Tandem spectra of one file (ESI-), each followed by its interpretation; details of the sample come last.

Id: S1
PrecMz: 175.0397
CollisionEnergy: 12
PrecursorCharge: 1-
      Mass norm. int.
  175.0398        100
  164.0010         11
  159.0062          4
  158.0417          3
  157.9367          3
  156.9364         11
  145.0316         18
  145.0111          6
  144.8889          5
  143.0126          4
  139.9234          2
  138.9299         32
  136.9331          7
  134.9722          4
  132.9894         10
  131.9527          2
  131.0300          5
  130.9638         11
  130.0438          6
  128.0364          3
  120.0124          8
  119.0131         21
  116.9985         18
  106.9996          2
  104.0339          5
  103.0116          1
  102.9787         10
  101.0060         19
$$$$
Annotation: Ion formula probably C10H7O3-. A better scan would help confirm this. Eluted at 668 s.

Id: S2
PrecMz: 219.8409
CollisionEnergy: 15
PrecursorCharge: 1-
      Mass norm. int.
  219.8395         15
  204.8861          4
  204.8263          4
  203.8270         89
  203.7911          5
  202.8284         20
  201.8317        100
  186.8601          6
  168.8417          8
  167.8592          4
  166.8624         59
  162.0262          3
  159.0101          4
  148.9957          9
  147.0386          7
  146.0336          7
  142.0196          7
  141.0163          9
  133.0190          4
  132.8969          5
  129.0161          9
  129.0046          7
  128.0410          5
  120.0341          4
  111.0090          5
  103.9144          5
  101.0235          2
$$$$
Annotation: Reads as inorganic or metal-containing ion. Eluted at 671 s.

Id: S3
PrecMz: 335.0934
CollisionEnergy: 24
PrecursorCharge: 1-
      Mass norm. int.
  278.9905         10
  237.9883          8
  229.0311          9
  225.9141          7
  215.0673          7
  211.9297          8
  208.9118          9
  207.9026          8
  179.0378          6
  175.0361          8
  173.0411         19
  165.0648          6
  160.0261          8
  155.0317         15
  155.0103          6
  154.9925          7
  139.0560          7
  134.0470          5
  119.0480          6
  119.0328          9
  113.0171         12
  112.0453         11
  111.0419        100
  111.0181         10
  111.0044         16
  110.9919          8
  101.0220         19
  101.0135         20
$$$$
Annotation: Precursor loses C6H10O5 to 173.0411, C6H12O6 to 155.0317. No confident formula. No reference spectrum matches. Eluted at 673 s.

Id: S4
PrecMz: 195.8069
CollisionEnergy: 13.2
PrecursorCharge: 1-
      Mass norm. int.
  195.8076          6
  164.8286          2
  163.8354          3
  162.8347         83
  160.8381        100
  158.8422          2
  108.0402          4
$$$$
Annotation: Reads as inorganic or metal-containing ion. Eluted at 676 s.

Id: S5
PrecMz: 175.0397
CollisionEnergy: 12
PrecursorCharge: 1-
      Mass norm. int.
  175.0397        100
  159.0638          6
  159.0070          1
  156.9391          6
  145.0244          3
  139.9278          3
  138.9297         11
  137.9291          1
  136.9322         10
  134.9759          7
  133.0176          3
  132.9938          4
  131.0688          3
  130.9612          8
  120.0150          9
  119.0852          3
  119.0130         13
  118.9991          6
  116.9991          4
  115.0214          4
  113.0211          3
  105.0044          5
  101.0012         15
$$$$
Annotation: Ion formula probably C10H7O3-. A better scan would help confirm this. Eluted at 677 s.

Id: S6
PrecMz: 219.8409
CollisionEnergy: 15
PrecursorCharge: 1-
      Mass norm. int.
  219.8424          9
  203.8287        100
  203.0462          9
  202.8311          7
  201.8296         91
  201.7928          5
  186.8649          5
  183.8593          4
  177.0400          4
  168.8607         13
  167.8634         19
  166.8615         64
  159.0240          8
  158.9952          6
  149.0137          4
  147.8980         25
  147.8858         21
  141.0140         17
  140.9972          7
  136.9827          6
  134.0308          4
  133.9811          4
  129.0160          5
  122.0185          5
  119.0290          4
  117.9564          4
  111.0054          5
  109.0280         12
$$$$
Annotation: Reads as inorganic or metal-containing ion. Eluted at 681 s.

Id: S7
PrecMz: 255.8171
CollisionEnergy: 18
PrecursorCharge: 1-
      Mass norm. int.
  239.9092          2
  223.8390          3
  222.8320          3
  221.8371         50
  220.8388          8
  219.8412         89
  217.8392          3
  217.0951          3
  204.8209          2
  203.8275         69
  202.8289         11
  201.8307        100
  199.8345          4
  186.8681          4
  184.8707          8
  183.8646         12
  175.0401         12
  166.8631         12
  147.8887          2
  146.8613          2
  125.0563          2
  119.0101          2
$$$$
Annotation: Reads as inorganic or metal-containing ion. Eluted at 682 s.

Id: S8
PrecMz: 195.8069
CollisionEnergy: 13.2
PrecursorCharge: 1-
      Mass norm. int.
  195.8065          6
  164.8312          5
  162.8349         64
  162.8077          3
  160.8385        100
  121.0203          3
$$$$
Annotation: Reads as inorganic or metal-containing ion. Eluted at 685 s.

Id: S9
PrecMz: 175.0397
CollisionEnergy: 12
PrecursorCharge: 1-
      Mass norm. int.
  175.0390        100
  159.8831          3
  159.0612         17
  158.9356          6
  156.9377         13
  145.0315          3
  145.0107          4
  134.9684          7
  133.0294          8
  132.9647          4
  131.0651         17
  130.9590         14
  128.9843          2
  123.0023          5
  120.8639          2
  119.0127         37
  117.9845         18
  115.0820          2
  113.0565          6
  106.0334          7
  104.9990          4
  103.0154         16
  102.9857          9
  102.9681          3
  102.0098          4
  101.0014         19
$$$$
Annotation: Ion formula probably C10H7O3-. A better scan would help confirm this. Eluted at 686 s.

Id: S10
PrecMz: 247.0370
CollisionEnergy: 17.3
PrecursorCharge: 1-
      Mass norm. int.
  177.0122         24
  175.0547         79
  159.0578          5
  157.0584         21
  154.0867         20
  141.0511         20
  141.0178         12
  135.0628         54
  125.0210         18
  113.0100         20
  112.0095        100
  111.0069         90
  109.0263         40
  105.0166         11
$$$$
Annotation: Low-mass fragments fit 111.0069 C5H3O3-. No confident formula. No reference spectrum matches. Eluted at 687 s.

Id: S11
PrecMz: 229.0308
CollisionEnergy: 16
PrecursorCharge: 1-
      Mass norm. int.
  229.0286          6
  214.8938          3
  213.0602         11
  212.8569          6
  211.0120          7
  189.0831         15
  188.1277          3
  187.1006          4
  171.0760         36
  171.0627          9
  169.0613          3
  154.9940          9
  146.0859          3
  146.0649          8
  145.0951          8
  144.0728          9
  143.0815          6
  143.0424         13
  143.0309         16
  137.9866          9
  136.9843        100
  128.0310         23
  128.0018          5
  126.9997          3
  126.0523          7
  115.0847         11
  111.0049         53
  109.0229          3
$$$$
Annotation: Precursor loses C3H2O3 to 143.0309. No confident formula. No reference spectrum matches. Eluted at 689 s.

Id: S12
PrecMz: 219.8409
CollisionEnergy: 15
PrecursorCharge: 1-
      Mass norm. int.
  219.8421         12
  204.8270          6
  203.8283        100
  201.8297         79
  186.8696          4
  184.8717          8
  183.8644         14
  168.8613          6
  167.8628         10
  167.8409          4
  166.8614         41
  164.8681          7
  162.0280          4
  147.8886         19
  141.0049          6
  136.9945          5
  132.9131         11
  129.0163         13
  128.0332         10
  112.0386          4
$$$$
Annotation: Reads as inorganic or metal-containing ion. Eluted at 690 s.

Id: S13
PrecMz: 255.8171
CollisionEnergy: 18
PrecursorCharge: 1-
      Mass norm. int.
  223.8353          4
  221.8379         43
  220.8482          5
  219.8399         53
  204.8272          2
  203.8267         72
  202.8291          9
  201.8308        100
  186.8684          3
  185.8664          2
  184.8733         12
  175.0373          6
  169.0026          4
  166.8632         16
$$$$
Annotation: Reads as inorganic or metal-containing ion. Eluted at 690 s.

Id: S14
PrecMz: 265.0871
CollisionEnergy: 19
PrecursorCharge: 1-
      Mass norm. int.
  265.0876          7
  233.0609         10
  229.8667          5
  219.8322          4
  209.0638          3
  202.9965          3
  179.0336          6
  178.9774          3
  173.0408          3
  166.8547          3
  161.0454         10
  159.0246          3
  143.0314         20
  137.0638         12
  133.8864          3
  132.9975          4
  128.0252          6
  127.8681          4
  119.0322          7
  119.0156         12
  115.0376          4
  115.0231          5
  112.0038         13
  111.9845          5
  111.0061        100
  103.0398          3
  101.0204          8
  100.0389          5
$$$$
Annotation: Precursor loses CH4O to 233.0609. No confident formula. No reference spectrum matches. Eluted at 691 s.

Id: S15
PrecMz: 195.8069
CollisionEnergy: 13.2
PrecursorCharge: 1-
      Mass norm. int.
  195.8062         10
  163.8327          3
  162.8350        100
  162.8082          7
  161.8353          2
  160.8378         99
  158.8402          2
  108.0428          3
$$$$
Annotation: Reads as inorganic or metal-containing ion. Eluted at 694 s.

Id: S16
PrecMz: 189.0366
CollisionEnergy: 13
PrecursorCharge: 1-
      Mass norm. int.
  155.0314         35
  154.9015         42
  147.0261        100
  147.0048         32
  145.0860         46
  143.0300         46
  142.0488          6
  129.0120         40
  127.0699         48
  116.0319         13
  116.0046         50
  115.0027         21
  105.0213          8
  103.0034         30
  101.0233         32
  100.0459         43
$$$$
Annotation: Precursor loses C2H2O to 147.0261. Low-mass fragments fit 115.0027 C4H3O4-. No confident formula. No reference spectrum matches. Eluted at 695 s.

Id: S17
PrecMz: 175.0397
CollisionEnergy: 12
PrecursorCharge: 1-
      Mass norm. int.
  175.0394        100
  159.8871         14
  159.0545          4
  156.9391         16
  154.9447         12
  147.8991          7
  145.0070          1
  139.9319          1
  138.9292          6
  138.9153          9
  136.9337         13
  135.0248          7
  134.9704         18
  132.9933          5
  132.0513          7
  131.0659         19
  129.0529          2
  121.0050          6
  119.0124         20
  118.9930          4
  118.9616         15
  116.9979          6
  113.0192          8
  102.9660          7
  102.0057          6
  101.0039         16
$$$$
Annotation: Ion formula C10H7O3-; adduct and structure open. A better scan would help confirm this. Eluted at 696 s.

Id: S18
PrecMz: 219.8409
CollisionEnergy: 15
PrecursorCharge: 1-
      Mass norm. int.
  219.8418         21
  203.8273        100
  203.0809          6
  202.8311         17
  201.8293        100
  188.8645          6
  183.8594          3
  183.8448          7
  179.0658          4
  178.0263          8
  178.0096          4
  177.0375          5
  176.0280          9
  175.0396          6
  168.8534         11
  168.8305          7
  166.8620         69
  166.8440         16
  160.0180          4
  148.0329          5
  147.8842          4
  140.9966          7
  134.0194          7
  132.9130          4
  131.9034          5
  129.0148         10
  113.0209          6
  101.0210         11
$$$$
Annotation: Reads as inorganic or metal-containing ion. Eluted at 700 s.

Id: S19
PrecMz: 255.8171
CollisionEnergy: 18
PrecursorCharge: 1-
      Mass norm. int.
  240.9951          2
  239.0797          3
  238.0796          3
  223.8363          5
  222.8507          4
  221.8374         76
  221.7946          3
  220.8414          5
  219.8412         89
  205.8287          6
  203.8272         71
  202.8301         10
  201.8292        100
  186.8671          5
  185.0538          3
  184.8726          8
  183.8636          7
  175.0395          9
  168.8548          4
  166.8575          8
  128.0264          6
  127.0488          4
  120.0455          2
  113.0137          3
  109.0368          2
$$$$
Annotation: Reads as inorganic or metal-containing ion. Eluted at 701 s.

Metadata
Organism: Homo sapiens
Acquired on: Agilent 6550 QTOF
Run details: method: HILIC negative mode; clinical group: unexplained infertility; material: follicular fluid; fertility status: UI; sample source: Follicular fluid
Dataset: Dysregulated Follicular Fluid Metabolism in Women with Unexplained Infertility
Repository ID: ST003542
